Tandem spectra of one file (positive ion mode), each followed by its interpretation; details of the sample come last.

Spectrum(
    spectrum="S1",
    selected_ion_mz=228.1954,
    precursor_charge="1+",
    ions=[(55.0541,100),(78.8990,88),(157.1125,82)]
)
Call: Best ion formula, uncertain: C13H26NO2+. RT = 742 s CE 50.

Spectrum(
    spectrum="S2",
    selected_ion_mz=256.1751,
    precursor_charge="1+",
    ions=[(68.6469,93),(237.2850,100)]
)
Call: Ion formula C10H26NO6+; adduct and structure open. This ion alone may not settle the call. Much of the strong signal is not assigned to this ion. RT = 742 s CE 50.

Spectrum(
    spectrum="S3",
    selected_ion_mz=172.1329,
    ions=[(67.0542,100,"C5H7+ loss of C4H11NO2"),(76.9188,51),(109.1014,85,"C8H13+ loss of CH5NO2"),(145.5015,52),(155.3756,57)]
)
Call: Ion formula C9H18NO2+; adduct and structure open. (p = 0.99). RT = 742 s CE 50.

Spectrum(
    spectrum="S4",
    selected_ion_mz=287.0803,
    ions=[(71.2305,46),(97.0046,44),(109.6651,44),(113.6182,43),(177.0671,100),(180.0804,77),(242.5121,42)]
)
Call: Best ion formula, uncertain: C9H21O6P2+. This scan alone may not settle the call. Much of the strong signal is not assigned to this ion. RT = 742 s CE 50.

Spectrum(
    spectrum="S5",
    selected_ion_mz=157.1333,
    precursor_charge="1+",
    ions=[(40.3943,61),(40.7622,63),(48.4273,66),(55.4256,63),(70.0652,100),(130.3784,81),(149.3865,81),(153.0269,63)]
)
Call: Ion formula C8H17N2O+; adduct and structure open. This scan alone may not settle the call. Much of the strong signal is not assigned to this ion. RT = 743 s CE 50.

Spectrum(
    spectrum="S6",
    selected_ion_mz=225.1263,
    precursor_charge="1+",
    ions=[(58.0651,100,"C3H8N+ loss of C5H13NO3S"),(64.0538,15),(67.9714,13,"C3S+•"),(101.9292,13),(168.0694,38,"C5H14NO3S+ loss of C3H7N"),(225.1268,58,"C8H21N2O3S+ precursor")]
)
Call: Best ion formula, uncertain: C8H21N2O3S+. (p = 0.78). RT = 743 s CE 50.

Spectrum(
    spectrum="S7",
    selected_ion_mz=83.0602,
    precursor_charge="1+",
    ions=[(42.0338,100,"C2H4N+ loss of C2H3N"),(48.5965,3),(83.0603,36,"C4H7N2+ precursor")]
)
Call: Ion formula C4H7N2+; adduct and structure open. This scan alone may not settle the call. (p = 0.98). RT = 743 s CE 50.

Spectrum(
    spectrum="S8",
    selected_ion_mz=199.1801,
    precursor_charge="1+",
    ions=[(48.5485,20),(74.0962,100,"C4H12N+ loss of C7H11NO"),(100.0759,20,"C5H10NO+ loss of C6H13N"),(157.5532,17)]
)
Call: C11H23N2O+; most likely C11H22N2O as [M+H]+. No structure assigned. Class: Organic carbonic acids and derivatives. (p = 0.89). RT = 743 s CE 50.
Ranked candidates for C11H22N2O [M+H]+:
3-cyclohexyl-1,1-diethylurea, CCN(CC)C(=O)NC1CCCCC1 0.21
none of these 0.79

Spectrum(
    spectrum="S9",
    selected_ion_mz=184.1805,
    ions=[(72.0807,100,"C4H10N+ loss of C6H12N2"),(86.9407,59),(113.1078,66,"C6H13N2+ loss of C4H9N"),(153.1350,56)]
)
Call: C10H22N3+; most likely C10H21N3 as [M+H]+. No structure assigned. (p = 0.71). RT = 743 s CE 50.

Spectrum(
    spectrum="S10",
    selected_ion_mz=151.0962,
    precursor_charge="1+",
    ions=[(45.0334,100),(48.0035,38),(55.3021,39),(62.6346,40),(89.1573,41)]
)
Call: C6H15O4+; most likely C6H14O4 as [M+H]+. No structure assigned. Much of the strong signal is not assigned to this ion. RT = 743 s CE 50.

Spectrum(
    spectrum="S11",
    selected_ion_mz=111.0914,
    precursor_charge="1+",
    ions=[(43.0540,1,"C3H7+ loss of C3H4N2"),(70.0650,19,"C4H8N+ loss of C2H3N"),(111.0916,100,"C6H11N2+ precursor")]
)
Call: Ion formula C6H11N2+; adduct and structure open. This scan alone may not settle the call. (p = 0.97). RT = 744 s CE 50.

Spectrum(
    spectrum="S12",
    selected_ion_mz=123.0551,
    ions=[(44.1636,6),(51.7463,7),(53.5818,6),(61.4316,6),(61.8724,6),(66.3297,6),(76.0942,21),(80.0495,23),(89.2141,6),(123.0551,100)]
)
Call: Ion formula C6H7N2O+; adduct and structure open. This scan alone may not settle the call. RT = 744 s CE 50.

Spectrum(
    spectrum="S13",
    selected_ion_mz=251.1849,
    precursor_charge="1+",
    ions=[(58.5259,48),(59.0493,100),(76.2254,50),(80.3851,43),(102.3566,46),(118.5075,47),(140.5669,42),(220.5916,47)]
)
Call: Ion formula C12H27O5+; adduct and structure open. This scan alone may not settle the call. Much of the strong signal is not assigned to this ion. RT = 744 s CE 50.

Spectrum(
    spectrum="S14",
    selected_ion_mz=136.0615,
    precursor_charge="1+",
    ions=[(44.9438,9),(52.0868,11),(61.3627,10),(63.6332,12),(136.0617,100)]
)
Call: Ion formula C5H6N5+; adduct and structure open. This scan alone may not settle the call. RT = 744 s CE 50.

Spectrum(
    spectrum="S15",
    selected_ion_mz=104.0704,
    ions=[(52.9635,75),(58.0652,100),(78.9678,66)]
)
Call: C4H10NO2+; most likely C4H9NO2 as [M+H]+. No structure assigned. RT = 744 s CE 50.

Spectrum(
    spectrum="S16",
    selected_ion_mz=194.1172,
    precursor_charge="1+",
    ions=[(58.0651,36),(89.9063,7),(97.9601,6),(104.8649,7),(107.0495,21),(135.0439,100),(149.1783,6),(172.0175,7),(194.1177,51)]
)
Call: Losses from the precursor: C3H9N to 135.0439. RT = 745 s CE 50.

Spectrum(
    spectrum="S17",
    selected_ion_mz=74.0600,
    ions=[(46.0651,100,"C2H8N+ loss of CO"),(56.0493,6,"C3H6N+ loss of H2O"),(57.0698,5),(74.0601,11,"C3H8NO+ precursor")]
)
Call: C3H8NO+; most likely C3H7NO as [M+H]+. No structure assigned. (p = 0.98) The spectrum may be mixed. RT = 745 s CE 50.
Ranked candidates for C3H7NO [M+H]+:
Dimethylformamide, CN(C)C=O 0.49
N-Methylacetamide, CNC(C)=O 0.11
none of these 0.40

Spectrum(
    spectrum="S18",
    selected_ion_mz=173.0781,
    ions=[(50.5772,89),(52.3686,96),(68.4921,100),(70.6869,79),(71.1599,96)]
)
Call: Ion formula C6H14NaO4+; adduct and structure open. This ion alone may not settle the call. Much of the strong signal is not assigned to this ion. RT = 745 s CE 50.

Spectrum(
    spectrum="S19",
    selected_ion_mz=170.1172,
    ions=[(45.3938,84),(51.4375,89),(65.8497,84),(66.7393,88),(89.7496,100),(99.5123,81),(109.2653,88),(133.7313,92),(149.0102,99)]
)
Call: Ion formula C9H16NO2+; adduct and structure open. This scan alone may not settle the call. Much of the strong signal is not assigned to this ion. RT = 745 s CE 50.

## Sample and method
MS platform: Thermo Orbitrap Exploris 240
Run type: blank
Study: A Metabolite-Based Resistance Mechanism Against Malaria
